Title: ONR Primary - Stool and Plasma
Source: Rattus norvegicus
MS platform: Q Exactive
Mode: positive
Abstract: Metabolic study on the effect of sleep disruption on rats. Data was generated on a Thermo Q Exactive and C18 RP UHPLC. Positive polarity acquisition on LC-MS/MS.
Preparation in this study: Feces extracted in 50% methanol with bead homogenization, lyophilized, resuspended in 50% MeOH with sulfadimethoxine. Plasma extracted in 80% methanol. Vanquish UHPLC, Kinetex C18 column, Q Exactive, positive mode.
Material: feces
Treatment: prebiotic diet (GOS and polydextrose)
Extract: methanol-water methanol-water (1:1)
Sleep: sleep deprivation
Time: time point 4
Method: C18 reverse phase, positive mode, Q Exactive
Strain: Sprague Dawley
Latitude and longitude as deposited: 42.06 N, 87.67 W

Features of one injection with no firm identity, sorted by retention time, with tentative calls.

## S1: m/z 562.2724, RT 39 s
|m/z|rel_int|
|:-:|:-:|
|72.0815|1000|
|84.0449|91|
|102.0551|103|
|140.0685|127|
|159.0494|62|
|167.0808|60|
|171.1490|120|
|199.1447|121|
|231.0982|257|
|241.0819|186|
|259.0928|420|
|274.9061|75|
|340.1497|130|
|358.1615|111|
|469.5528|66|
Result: Small ions: 102.0551 C4H8NO2+, 84.0449 C4H6NO+, 72.0815 C4H10N+. No formula scored well. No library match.

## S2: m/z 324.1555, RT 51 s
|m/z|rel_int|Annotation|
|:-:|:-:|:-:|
|87.0558|121|C3H7N2O+|
|105.9490|54||
|120.0810|557|C8H10N+|
|120.9706|61||
|162.0914|178|C10H12NO+|
|175.8442|64||
|192.8368|52||
|207.1131|1000|C11H15N2O2+|
|208.1160|73||
|215.8269|60||
|235.1076|106|C12H15N2O3+ (C3H7NO2 lost)|
|244.8409|54||
Result: [M+H]+ of C15H21N3O5; a weak lead is Ser-Phe-Ala, CC(NC(=O)C(Cc1ccccc1)NC(=O)C(N)CO)C(=O)O or something close to it. Class: Polypeptides.
Ranked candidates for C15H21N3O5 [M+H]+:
- Ser-Phe-Ala, CC(NC(=O)C(Cc1ccccc1)NC(=O)C(N)CO)C(=O)O: 38%
- something else: 62%

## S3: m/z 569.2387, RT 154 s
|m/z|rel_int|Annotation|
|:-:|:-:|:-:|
|75.0560|246|C2H7N2O+|
|84.0452|86|C4H6NO+|
|87.0557|79|C3H7N2O+|
|89.9364|50||
|101.0715|125|C4H9N2O+|
|120.0811|251|C8H10N+|
|129.0667|97|C5H9N2O2+|
|136.9157|59||
|150.0582|77|C5H12NO2S+|
|162.0920|77|C10H12NO+|
|169.0611|194|C7H9N2O3+|
|186.0881|451|C7H12N3O3+|
|205.7675|66||
|207.1129|1000|C11H15N2O2+|
|215.0836|75||
|222.8895|62||
|235.1081|261|C12H15N2O3+|
|260.1061|120||
|261.0901|179||
|318.1130|168|C12H20N3O5S+|
|335.1385|156|C12H23N4O5S+|
|453.3851|59||
|562.8897|62||
Result: Tentative composition C24H37N6O8S+.
Ranked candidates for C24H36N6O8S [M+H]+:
- CSCCC(NC(=O)C(Cc1ccccc1)NC(=O)C(CO)NC(=O)CNC(=O)C(N)CCC(N)=O)C(=O)O (in silico): 8%
- CSCCC(NC(=O)C(C)NC(=O)C(Cc1ccc(O)cc1)NC(=O)C(C)N)C(=O)NC(CC(N)=O)C(=O)O: 6%
- something else: 86%

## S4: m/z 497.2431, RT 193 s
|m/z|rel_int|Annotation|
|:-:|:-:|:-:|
|60.0451|57|C2H6NO+|
|70.0661|68|C4H8N+|
|86.0972|210|C5H12N+|
|98.0565|47||
|120.0811|1000|C8H10N+|
|150.0578|84|C5H12NO2S+|
|173.1281|458|C8H17N2O2+|
|180.1011|67||
|201.1231|150|C9H17N2O3+|
|254.8815|48||
|297.1270|276|C14H21N2O3S+|
|429.4321|62||
|455.9295|49||
Result: Ion C23H37N4O6S+, likely [M+H]+ of C23H36N4O6S; structure open.

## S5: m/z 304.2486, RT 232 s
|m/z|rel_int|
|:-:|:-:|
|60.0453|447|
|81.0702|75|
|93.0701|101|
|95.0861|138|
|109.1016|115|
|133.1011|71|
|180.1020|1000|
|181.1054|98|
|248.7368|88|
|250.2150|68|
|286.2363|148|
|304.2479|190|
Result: Small ions: 95.0861 C7H11+, 93.0701 C7H9+, 81.0702 C6H9+. No formula scored well. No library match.

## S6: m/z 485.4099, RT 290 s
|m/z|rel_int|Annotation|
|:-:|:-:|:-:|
|56.0502|28|C3H6N+|
|58.0660|359|C3H8N+|
|63.0371|29||
|95.0862|55|C7H11+|
|105.0699|36|C8H9+|
|107.0856|31|C8H11+|
|109.1014|55|C8H13+|
|136.9147|35||
|147.1164|41|C11H15+|
|148.1124|81|C10H14N+|
|186.2195|39||
|427.2434|81||
|428.3542|218|C28H46NO2+ (C3H7N lost)|
|456.2912|42||
|467.2761|39||
|485.4108|1000|precursor|
Result: Tentative composition C31H53N2O2+.

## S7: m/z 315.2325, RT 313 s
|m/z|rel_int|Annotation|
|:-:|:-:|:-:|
|52.0076|47||
|60.0453|156||
|81.0706|150|C6H9+|
|83.0863|83|C6H11+|
|91.9016|85||
|95.0861|95|C7H11+|
|99.0441|72|C5H7O2+|
|100.1172|56||
|105.0704|92|C8H9+|
|107.0862|144|C8H11+|
|119.0860|172|C9H11+|
|121.1013|86|C9H13+|
|133.1014|177|C10H13+|
|135.1172|64|C10H15+|
|145.1011|84|C11H13+|
|147.1176|103|C11H15+|
|150.8122|60||
|159.1168|140|C12H15+|
|161.1328|76|C12H17+|
|171.1167|71|C13H15+|
|173.1329|153|C13H17+|
|176.7975|56||
|178.9835|59||
|201.1638|84|C15H21+|
|209.1308|63||
|255.2100|75||
|280.2610|70||
|297.2213|174|C21H29O+ (H2O lost)|
|315.2311|1000|precursor|
Result: [M+H-H2O]+ of C21H32O3; a weak lead is 5beta-dihydrodeoxycorticosterone, CC12CCC(=O)CC1CCC1C2CCC2(C)C(C(=O)CO)CCC12 or something close to it.
Ranked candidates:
- 5beta-dihydrodeoxycorticosterone, CC12CCC(=O)CC1CCC1C2CCC2(C)C(C(=O)CO)CCC12 as [M+H-H2O]+: 41%
- Dihydrotestosterone acetate, CC(=O)OC1CCC2C3CCC4CC(=O)CCC4(C)C3CCC12C as [M+H-H2O]+: 5%
- Epiandrosterone acetate, CC(=O)OC1CCC2(C)C(CCC3C4CCC(=O)C4(C)CCC32)C1 as [M+H-H2O]+: 4%
- 16-Dehydropregnenolone, CC(=O)C1=CCC2C3CC=C4CC(O)CCC4(C)C3CCC12C as [M+H]+: 3%
- 17-Hydroxypregnane-3,20-dione, CC(=O)C1(O)CCC2C3CCC4CC(=O)CCC4(C)C3CCC21C as [M+H-H2O]+: 3%
- something else: 44%
